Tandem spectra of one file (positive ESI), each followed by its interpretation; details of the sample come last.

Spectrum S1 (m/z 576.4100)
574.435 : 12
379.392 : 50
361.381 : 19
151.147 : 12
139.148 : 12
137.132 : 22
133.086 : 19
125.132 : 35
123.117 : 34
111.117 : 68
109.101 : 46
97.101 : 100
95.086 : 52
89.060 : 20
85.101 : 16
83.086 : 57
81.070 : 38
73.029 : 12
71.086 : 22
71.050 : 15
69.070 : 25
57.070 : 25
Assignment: Low-mass fragments fit 125.132 C9H17+, 123.117 C9H15+, 111.117 C8H15+, 109.101 C8H13+, 97.101 C7H13+, 95.086 C7H11+, 89.060 C4H9O2+, 85.101 C6H13+, 83.086 C6H11+, 81.070 C6H9+, 73.029 C3H5O2+, 71.086 C5H11+, 71.050 C4H7O+, 69.070 C5H9+, 57.070 C4H9+. Observed at 17.9 min.

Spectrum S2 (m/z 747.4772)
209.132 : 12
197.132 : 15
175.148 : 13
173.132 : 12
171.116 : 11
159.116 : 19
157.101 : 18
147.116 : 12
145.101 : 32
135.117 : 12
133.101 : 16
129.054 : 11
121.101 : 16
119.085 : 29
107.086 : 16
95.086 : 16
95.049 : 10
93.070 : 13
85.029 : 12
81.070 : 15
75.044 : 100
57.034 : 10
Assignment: Low-mass fragments fit 157.101 C12H13+, 135.117 C10H15+, 133.101 C10H13+, 121.101 C9H13+, 119.085 C9H11+, 107.086 C8H11+, 95.086 C7H11+, 95.049 C6H7O+, 93.070 C7H9+, 85.029 C4H5O2+, 81.070 C6H9+, 75.044 C3H7O2+, 57.034 C3H5O+. Observed at 17.9 min.

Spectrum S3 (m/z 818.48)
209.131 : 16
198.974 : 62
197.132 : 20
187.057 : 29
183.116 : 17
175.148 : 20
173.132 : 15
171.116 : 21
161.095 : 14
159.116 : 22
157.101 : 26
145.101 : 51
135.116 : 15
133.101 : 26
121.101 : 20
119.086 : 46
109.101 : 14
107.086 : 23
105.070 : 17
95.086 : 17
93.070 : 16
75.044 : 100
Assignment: Low-mass fragments fit 173.132 C13H17+, 135.116 C10H15+, 133.101 C10H13+, 121.101 C9H13+, 119.086 C9H11+, 109.101 C8H13+, 107.086 C8H11+, 105.070 C8H9+, 95.086 C7H11+, 93.070 C7H9+, 75.044 C3H7O2+. Observed at 17.9 min.

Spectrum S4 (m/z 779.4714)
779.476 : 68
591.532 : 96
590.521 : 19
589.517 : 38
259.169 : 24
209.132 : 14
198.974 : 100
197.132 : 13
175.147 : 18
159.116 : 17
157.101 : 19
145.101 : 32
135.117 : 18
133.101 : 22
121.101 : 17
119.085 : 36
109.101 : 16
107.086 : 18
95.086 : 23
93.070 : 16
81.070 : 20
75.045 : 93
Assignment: Low-mass fragments fit 157.101 C12H13+, 135.117 C10H15+, 133.101 C10H13+, 121.101 C9H13+, 119.085 C9H11+, 109.101 C8H13+, 107.086 C8H11+, 95.086 C7H11+, 93.070 C7H9+, 81.070 C6H9+, 75.045 C3H7O2+. Observed at 17.9 min.

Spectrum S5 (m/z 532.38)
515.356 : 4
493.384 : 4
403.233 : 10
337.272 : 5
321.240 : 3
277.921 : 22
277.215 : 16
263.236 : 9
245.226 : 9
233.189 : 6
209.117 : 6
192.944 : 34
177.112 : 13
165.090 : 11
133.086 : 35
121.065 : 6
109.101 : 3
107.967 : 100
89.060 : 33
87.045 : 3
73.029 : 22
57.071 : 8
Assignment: Low-mass fragments fit 89.060 C4H9O2+, 73.029 C3H5O2+, 57.071 C4H9+. Observed at 17.9 min.

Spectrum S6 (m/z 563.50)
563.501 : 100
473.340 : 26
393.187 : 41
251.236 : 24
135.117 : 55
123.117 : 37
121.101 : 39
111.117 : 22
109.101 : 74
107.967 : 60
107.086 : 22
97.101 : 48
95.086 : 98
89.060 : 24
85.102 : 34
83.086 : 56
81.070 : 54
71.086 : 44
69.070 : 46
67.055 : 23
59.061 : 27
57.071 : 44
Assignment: Low-mass fragments fit 135.117 C10H15+, 123.117 C9H15+, 121.101 C9H13+, 111.117 C8H15+, 109.101 C8H13+, 107.086 C8H11+, 97.101 C7H13+, 95.086 C7H11+, 89.060 C4H9O2+, 85.102 C6H13+, 83.086 C6H11+, 81.070 C6H9+, 71.086 C5H11+, 69.070 C5H9+, 67.055 C5H7+, 59.061 C2H7N2+, 57.071 C4H9+. Observed at 17.9 min.

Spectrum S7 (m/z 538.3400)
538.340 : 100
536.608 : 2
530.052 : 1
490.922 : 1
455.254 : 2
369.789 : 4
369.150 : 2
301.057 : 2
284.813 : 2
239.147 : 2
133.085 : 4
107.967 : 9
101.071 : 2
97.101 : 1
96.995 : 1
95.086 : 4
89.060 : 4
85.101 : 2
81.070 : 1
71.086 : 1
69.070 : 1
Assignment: Low-mass fragments fit 101.071 C4H9N2O+, 97.101 C7H13+, 95.086 C7H11+, 89.060 C4H9O2+, 85.101 C6H13+, 81.070 C6H9+, 71.086 C5H11+, 69.070 C5H9+. Observed at 17.9 min.

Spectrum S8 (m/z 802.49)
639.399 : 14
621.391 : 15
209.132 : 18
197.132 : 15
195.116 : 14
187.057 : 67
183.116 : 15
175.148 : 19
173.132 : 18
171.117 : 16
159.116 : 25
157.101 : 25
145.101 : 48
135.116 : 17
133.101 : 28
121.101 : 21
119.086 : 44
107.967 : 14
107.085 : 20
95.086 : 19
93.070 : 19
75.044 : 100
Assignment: Low-mass fragments fit 171.117 C13H15+, 133.101 C10H13+, 121.101 C9H13+, 119.086 C9H11+, 107.085 C8H11+, 95.086 C7H11+, 93.070 C7H9+, 75.044 C3H7O2+. Observed at 18.0 min.

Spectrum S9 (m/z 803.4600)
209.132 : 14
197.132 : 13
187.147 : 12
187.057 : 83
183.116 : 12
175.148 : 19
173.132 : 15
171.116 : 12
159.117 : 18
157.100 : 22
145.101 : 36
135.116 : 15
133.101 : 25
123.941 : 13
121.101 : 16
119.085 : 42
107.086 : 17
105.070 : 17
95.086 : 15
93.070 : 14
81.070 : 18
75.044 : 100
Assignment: Low-mass fragments fit 159.117 C12H15+, 145.101 C11H13+, 133.101 C10H13+, 121.101 C9H13+, 119.085 C9H11+, 107.086 C8H11+, 105.070 C8H9+, 95.086 C7H11+, 93.070 C7H9+, 81.070 C6H9+, 75.044 C3H7O2+. Observed at 18.0 min.

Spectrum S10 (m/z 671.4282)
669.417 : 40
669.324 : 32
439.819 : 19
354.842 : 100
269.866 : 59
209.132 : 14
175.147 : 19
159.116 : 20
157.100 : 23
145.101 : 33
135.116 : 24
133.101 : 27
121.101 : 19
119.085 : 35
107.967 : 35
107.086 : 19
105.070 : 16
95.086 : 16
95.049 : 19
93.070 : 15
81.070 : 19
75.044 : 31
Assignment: Low-mass fragments fit 135.116 C10H15+, 121.101 C9H13+, 119.085 C9H11+, 107.086 C8H11+, 105.070 C8H9+, 95.086 C7H11+, 95.049 C6H7O+, 93.070 C7H9+, 81.070 C6H9+, 75.044 C3H7O2+. Observed at 18.0 min.

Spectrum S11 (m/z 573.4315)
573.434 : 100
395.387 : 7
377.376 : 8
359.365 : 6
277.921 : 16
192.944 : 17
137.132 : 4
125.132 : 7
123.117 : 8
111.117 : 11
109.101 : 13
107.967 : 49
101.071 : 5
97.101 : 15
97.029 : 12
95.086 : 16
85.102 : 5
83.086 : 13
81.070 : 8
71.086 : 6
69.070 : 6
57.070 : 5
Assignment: Low-mass fragments fit 125.132 C9H17+, 123.117 C9H15+, 111.117 C8H15+, 109.101 C8H13+, 101.071 C4H9N2O+, 97.101 C7H13+, 97.029 C5H5O2+, 95.086 C7H11+, 85.102 C6H13+, 83.086 C6H11+, 81.070 C6H9+, 71.086 C5H11+, 69.070 C5H9+, 57.070 C4H9+. Observed at 18.0 min.

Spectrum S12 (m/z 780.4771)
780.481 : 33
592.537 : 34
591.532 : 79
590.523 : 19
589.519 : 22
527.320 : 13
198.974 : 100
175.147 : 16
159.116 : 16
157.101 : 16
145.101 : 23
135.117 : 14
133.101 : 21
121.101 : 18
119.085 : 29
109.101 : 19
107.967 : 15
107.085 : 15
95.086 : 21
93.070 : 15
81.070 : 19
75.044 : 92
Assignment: Low-mass fragments fit 157.101 C12H13+, 135.117 C10H15+, 133.101 C10H13+, 121.101 C9H13+, 119.085 C9H11+, 109.101 C8H13+, 107.085 C8H11+, 95.086 C7H11+, 93.070 C7H9+, 81.070 C6H9+, 75.044 C3H7O2+. Observed at 18.0 min.

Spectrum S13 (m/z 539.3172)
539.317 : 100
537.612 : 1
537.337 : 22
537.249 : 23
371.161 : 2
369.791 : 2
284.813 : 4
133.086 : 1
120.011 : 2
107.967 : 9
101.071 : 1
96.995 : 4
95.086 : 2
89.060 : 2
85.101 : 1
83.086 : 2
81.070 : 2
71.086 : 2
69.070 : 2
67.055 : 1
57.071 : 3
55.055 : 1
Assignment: Low-mass fragments fit 101.071 C4H9N2O+, 95.086 C7H11+, 89.060 C4H9O2+, 85.101 C6H13+, 83.086 C6H11+, 81.070 C6H9+, 71.086 C5H11+, 69.070 C5H9+, 67.055 C5H7+, 57.071 C4H9+, 55.055 C4H7+. Observed at 18.1 min.

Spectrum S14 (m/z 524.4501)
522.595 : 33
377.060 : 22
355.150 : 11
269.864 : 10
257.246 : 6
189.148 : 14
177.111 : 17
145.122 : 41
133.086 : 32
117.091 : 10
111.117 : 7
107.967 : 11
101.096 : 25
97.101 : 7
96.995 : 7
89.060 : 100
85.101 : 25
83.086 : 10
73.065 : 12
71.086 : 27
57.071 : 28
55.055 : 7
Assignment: Low-mass fragments fit 111.117 C8H15+, 101.096 C6H13O+, 97.101 C7H13+, 89.060 C4H9O2+, 85.101 C6H13+, 83.086 C6H11+, 73.065 C4H9O+, 71.086 C5H11+, 57.071 C4H9+, 55.055 C4H7+. Observed at 18.1 min.

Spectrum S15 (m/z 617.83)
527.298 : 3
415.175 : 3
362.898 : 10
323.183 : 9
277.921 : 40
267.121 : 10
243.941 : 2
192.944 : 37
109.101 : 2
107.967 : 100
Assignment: Likely inorganic or metal-containing ion. Observed at 18.1 min.

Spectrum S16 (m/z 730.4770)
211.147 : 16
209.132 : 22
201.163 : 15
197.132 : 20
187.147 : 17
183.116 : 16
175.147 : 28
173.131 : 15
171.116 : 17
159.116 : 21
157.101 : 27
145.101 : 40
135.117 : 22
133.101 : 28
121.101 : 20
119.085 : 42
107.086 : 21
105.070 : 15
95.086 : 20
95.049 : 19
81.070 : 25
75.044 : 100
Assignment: Low-mass fragments fit 135.117 C10H15+, 133.101 C10H13+, 121.101 C9H13+, 119.085 C9H11+, 107.086 C8H11+, 105.070 C8H9+, 95.086 C7H11+, 95.049 C6H7O+, 81.070 C6H9+, 75.044 C3H7O2+. Observed at 18.2 min.

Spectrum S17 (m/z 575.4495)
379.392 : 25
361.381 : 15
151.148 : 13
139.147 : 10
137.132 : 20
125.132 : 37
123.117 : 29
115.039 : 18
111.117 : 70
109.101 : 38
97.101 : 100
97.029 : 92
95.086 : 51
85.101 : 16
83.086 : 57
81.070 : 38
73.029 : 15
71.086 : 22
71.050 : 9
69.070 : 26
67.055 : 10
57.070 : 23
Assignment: Low-mass fragments fit 125.132 C9H17+, 123.117 C9H15+, 115.039 C5H7O3+, 111.117 C8H15+, 109.101 C8H13+, 97.101 C7H13+, 97.029 C5H5O2+, 95.086 C7H11+, 85.101 C6H13+, 83.086 C6H11+, 81.070 C6H9+, 73.029 C3H5O2+, 71.086 C5H11+, 71.050 C4H7O+, 69.070 C5H9+, 67.055 C5H7+, 57.070 C4H9+. Observed at 18.2 min.

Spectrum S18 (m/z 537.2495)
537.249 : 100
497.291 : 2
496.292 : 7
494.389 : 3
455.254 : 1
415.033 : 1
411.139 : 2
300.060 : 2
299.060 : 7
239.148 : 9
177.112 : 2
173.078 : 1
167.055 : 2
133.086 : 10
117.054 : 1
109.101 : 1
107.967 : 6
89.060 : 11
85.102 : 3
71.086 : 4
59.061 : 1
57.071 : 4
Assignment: Low-mass fragments fit 117.054 C5H9O3+, 109.101 C8H13+, 89.060 C4H9O2+, 85.102 C6H13+, 71.086 C5H11+, 59.061 C2H7N2+, 57.071 C4H9+. Observed at 18.3 min.

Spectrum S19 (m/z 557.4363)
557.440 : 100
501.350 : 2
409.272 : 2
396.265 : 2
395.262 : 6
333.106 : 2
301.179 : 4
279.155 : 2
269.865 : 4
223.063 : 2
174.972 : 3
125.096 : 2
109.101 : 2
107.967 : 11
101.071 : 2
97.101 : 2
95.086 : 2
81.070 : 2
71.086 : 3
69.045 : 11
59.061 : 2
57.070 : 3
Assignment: Low-mass fragments fit 109.101 C8H13+, 101.071 C4H9N2O+, 97.101 C7H13+, 95.086 C7H11+, 81.070 C6H9+, 71.086 C5H11+, 69.045 C3H5N2+, 59.061 C2H7N2+, 57.070 C4H9+. Observed at 18.4 min.

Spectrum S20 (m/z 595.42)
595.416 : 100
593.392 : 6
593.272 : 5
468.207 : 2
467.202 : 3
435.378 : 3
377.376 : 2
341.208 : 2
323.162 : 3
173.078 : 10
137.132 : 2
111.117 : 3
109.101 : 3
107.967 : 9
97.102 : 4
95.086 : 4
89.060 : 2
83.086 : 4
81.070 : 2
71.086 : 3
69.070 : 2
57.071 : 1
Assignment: Low-mass fragments fit 137.132 C10H17+, 111.117 C8H15+, 109.101 C8H13+, 97.102 C7H13+, 95.086 C7H11+, 89.060 C4H9O2+, 83.086 C6H11+, 81.070 C6H9+, 71.086 C5H11+, 69.070 C5H9+, 57.071 C4H9+. Observed at 18.4 min.

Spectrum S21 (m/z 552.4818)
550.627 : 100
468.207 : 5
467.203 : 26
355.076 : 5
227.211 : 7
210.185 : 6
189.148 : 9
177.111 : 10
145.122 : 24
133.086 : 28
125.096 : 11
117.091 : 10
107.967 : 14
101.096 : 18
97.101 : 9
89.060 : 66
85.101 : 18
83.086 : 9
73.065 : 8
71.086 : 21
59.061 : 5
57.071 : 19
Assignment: Low-mass fragments fit 101.096 C6H13O+, 97.101 C7H13+, 89.060 C4H9O2+, 85.101 C6H13+, 83.086 C6H11+, 73.065 C4H9O+, 71.086 C5H11+, 59.061 C2H7N2+, 57.071 C4H9+. Observed at 18.4 min.

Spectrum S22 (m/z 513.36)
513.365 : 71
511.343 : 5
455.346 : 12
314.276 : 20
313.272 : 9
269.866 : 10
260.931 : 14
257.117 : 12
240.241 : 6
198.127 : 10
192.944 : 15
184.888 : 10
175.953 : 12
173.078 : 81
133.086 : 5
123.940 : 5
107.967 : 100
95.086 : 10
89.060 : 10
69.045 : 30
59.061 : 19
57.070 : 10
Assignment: Low-mass fragments fit 95.086 C7H11+, 89.060 C4H9O2+, 69.045 C3H5N2+, 59.061 C2H7N2+, 57.070 C4H9+. Observed at 18.4 min.

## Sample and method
Source: Nostoc punctiforme
Acquired on: Q Exactive
Preparation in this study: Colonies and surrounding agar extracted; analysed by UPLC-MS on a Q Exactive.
Run details: genotype: pks2 knockout; strain: ATCC 29133 (PCC 73102); extract: colony and surrounding agar
Dataset: Nostoc punctiforme ATCC 29133
